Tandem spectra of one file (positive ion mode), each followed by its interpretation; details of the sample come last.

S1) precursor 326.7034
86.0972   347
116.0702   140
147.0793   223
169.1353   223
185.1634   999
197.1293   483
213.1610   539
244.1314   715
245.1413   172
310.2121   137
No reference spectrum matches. No formula scored well. Low-mass fragments fit 116.0702 C5H10NO2+, 86.0972 C5H12N+. Retention time: 2.6 min.

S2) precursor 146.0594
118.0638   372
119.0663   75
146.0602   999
Ion formula probably C9H8NO+. Confidence 0.74. Retention time: 2.8 min.
Assigned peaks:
- 118.0638 C8H8N+ loss of CO
- 146.0602 C9H8NO+ (precursor)

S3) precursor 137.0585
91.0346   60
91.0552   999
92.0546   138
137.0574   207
Likely formula C8H8O2 ([M+H]+, ion C8H9O2+). Confidence 0.82. Retention time: 2.9 min.
Assigned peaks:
- 91.0552 C7H7+ loss of CH2O2
- 137.0574 C8H9O2+ (precursor)
Chance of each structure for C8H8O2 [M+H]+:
- Phenylacetic acid, O=C(O)Cc1ccccc1: 0.11
- 2-Hydroxyacetophenone, O=C(CO)c1ccccc1: 0.04
- not listed: 0.85

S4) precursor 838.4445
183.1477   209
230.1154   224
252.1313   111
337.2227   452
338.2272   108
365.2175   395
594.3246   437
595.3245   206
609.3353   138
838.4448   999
Likely formula C41H59N9O10 ([M+H]+, ion C41H60N9O10+). This scan alone may not settle the call. Confidence 0.81. Retention time: 3.0 min.
Assigned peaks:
- 183.1477 C10H19N2O+
- 838.4448 C41H60N9O10+ (precursor)
Chance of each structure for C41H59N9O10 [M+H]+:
- CCC(C)C(NC(=O)C1CCCN1C(=O)CNC(=O)C1CCCN1C(=O)C(Cc1ccccc1)NC(=O)C1CCCN1)C(=O)N1CCCC1C(=O)NC(CC(N)=O)C(=O)O: 0.35
- CC(C)CC(NC(=O)C1CCCN1C(=O)CNC(=O)C1CCCN1C(=O)C(Cc1ccccc1)NC(=O)C1CCCN1)C(=O)N1CCCC1C(=O)NC(CC(N)=O)C(=O)O (in silico): 0.03
- not listed: 0.62

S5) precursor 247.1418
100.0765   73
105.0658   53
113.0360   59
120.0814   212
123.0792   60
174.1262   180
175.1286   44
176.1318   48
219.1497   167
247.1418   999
Ion formula probably C14H19N2O2+. Confidence 0.72. Retention time: 3.1 min.
Assigned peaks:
- 100.0765 C5H10NO+ loss of C9H9NO
- 105.0658 C3H9N2O2+ loss of C11H10
- 113.0360 C4H5N2O2+ loss of C10H14
- 120.0814 C8H10N+ loss of C6H9NO2
- 123.0792 C8H11O+ loss of C6H8N2O
- 174.1262 C12H16N+ loss of C2H3NO2
- 219.1497 C13H19N2O+ loss of CO
- 247.1418 C14H19N2O2+ (precursor)

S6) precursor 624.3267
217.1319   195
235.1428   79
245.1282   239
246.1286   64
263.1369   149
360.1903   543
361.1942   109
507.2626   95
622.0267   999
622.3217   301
Ion formula probably C28H50NO14+. The call may need more than this one scan. Some main peaks are unassigned, so the spectrum may be mixed. Retention time: 3.2 min.

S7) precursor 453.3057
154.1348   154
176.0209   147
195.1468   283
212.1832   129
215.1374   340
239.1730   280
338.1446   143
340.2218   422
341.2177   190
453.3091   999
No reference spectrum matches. No formula scored well. Retention time: 3.3 min.

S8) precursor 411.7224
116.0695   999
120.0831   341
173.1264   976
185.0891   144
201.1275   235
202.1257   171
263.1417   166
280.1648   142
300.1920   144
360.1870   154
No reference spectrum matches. No formula scored well. Low-mass fragments fit 116.0695 C5H10NO2+. Retention time: 3.5 min.

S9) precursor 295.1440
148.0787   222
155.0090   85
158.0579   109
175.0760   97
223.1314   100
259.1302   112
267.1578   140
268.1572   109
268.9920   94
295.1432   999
Ion formula probably C18H19N2O2+. This scan alone may not settle the call. Retention time: 3.6 min.

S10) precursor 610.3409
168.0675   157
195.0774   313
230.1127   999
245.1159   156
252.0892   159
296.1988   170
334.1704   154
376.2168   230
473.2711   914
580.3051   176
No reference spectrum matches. No formula scored well. Retention time: 3.8 min.

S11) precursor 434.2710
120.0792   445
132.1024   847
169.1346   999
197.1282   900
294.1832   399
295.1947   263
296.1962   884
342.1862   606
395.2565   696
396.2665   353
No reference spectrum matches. No formula scored well. Low-mass fragments fit 169.1346 C9H17N2O+. Retention time: 3.9 min.

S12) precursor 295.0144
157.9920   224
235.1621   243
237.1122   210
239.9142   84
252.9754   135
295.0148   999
Ion formula C13H8N2NaO3S+; adduct and structure open. Another ion of the same compound would help confirm this. Retention time: 4.0 min.

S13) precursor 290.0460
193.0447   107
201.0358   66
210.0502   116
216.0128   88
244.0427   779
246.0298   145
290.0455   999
Likely formula C14H11NO4S ([M+H]+, ion C14H12NO4S+). Confidence 0.84. Retention time: 4.0 min.
Assigned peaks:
- 201.0358 C12H9OS+ loss of C2H3NO3
- 216.0128 C11H6NO2S+ loss of C3H6O2
- 244.0427 C13H10NO2S+ loss of CH2O2
- 290.0455 C14H12NO4S+ (precursor)

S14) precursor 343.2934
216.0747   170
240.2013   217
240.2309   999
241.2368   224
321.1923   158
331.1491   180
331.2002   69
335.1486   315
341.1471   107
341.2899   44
Ion formula probably C19H39N2O3+. Some main peaks are unassigned, so the spectrum may be mixed. Retention time: 4.6 min.

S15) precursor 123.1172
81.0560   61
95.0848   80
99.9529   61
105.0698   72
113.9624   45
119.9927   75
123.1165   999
Ion formula probably C9H15+. This scan alone may not settle the call. Retention time: 5.0 min.

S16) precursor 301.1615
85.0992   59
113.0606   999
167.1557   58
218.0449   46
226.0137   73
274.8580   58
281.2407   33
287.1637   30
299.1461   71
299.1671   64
Ion formula probably C15H25O6+. Another ion of the same compound would help confirm this. Confidence 0.52. Retention time: 5.0 min.
Assigned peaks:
- 85.0992 C6H13+
- 113.0606 C6H9O2+ loss of C9H16O4

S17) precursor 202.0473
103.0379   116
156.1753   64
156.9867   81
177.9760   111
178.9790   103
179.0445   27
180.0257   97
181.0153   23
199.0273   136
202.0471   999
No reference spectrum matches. No formula scored well. Retention time: 5.7 min.

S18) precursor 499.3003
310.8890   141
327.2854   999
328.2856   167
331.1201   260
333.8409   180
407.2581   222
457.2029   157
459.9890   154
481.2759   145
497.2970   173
A weak lead: LPG 17:0, C23H47O9P, [M+H]+. Confidence 0.53. Retention time: 6.3 min.
Assigned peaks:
- 327.2854 C20H39O3+ loss of C3H9O6P

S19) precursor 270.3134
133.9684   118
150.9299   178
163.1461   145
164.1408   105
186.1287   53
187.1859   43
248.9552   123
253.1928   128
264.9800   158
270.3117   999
Ion formula probably C18H40N+. This scan alone may not settle the call. Retention time: 6.7 min.

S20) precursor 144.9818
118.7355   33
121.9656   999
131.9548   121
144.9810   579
Ion formula probably C5H2N2NaS+. This scan alone may not settle the call. Some main peaks are unassigned, so the spectrum may be mixed. Retention time: 6.8 min.

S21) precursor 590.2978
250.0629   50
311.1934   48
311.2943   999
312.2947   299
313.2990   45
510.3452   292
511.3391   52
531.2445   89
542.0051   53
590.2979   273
Ion formula probably C25H52NO10S2+. Confidence 0.67. Retention time: 6.9 min.
Assigned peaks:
- 311.2943 C20H39O2+
- 510.3452 C25H52NO7S+ loss of SO3
- 590.2979 C25H52NO10S2+ (precursor)
Chance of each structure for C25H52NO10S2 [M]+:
- CCCCCCCCCCCCCCCCCC(=O)OCC[N+](C)(CCOS(=O)(=O)O)CCOS(=O)(=O)O (in silico): 0.16
- not listed: 0.84

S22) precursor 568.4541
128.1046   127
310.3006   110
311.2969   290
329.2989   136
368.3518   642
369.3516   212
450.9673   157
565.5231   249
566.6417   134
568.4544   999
Ion formula probably C33H62NO6+. This scan alone may not settle the call. Retention time: 7.4 min.

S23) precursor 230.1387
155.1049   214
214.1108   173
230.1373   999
Ion formula probably C12H16N5+. Another ion of the same compound would help confirm this. Retention time: 8.2 min.

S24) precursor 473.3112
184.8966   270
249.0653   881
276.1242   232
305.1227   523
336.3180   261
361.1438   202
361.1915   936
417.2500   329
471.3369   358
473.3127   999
Ion formula probably C29H46O3P+. This scan alone may not settle the call. Retention time: 8.5 min.

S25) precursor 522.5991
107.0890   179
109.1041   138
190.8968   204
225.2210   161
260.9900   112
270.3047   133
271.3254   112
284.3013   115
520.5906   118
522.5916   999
Ion formula probably C36H76N+. This scan alone may not settle the call. Some main peaks are unassigned, so the spectrum may be mixed. Retention time: 9.0 min.

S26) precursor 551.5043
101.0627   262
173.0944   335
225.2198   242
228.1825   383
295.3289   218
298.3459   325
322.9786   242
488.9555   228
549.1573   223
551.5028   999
Ion formula probably C35H67O4+. Another ion of the same compound would help confirm this. Retention time: 9.3 min.

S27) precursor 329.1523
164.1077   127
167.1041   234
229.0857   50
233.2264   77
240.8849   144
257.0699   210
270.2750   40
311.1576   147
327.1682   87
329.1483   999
Ion formula probably C15H25N2O4S+. This scan alone may not settle the call. Retention time: 9.5 min.

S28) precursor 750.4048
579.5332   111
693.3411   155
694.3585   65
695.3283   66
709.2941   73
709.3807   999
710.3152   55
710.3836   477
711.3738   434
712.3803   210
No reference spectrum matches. Candidate ion formulas, none certain: C39H60NO13+ (75% of fragment height). Retention time: 9.5 min.

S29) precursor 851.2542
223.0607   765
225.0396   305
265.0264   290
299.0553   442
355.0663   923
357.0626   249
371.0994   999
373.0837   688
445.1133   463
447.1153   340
Reads as siloxane background ion. This scan alone may not settle the call. Confidence 0.93. Retention time: 9.6 min.

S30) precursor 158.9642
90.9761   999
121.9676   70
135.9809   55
Reads as inorganic or metal-containing ion. Confidence 0.80. Retention time: 9.9 min.

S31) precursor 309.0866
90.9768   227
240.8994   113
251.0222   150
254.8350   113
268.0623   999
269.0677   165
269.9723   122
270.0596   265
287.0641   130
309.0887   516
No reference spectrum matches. Candidate ion formulas, none certain: C17H13N2O4+ (49% of fragment height). Retention time: 9.9 min.

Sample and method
Sample origin: Staphylococcus aureus
Instrument: maXis
Extract: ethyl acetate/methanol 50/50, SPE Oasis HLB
Material: bacterial isolate extract
Clinical group: atopic dermatitis
Study: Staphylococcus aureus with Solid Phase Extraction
